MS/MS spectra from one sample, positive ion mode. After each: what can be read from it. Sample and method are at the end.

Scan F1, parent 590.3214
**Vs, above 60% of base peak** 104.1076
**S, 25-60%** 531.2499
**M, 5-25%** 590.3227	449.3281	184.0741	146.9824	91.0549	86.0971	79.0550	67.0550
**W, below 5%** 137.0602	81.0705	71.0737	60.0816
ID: A weak lead: LPC 22:6, C30H50NO7P, [M+Na]+. Elutes at 174 s.
Fragment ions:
  m/z 590.3227 C30H50NNaO7P+ precursor
  m/z 531.2499 C27H41NaO7P+ loss of C3H9N
  m/z 146.9824 C2H5NaO4P+
  m/z 137.0602 C8H9O2+
  m/z 104.1076 C5H14NO+
  m/z 91.0549 C7H7+
  m/z 86.0971 C5H12N+
  m/z 81.0705 C6H9+
  m/z 79.0550 C6H7+
  m/z 67.0550 C5H7+
  m/z 60.0816 C3H10N+

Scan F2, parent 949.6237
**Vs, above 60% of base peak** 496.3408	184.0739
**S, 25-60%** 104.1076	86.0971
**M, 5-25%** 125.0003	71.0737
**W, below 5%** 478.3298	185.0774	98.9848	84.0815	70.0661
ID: Fragments with one fitting formula: 104.1076 C5H14NO+, 86.0971 C5H12N+. Elutes at 177 s.

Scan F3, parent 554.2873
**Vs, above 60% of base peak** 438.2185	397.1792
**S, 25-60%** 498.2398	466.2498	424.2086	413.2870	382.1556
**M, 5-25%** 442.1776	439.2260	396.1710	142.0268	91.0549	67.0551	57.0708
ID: Tentative composition C28H45NO8P+. Another ion of the same compound would help confirm this. Elutes at 176 s.
Fragment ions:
  m/z 498.2398 C25H39O8P+•
  m/z 466.2498 C25H39O6P+•
  m/z 439.2260 C23H36O6P+
  m/z 438.2185 C23H35O6P+•
  m/z 397.1792 C20H30O6P+
  m/z 396.1710 C20H29O6P+•
  m/z 382.1556 C19H27O6P+•
  m/z 142.0268 C2H9NO4P+
  m/z 91.0549 C7H7+
  m/z 67.0551 C5H7+
  m/z 57.0708 C4H9+

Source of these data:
Sample origin: Mus musculus
MS platform: Q Exactive Plus
This injection: treatment: influenza A virus infection; latitude and longitude as deposited: 35.19 N, 97.44 W; extract: methanol-water then dichloromethane-methanol; method: C8 reverse phase, positive polarity, ddMS2, Q Exactive Plus; material: lung tissue; health: influenza
Dataset: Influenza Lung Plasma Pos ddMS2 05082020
